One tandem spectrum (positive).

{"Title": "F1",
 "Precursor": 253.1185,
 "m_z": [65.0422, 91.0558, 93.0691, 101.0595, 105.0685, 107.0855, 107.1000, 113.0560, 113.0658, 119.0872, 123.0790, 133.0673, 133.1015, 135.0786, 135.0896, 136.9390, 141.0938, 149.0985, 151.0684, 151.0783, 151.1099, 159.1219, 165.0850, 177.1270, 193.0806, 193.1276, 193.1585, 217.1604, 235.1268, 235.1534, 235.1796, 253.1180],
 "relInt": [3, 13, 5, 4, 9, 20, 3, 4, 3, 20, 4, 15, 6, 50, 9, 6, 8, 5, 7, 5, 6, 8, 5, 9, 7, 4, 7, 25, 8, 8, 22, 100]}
Low-mass fragments fit 133.1015 C10H13+, 107.0855 C8H11+, 93.0691 C7H9+. tR 0.5 min.

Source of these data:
Sample metadata: method: QTOF positive mode; material: pooled human plasma standard; run type: standard
Project: Metabolomics Workbench ST000722 - GNPS - Metabolomics of Diapause in Aedes albopictus
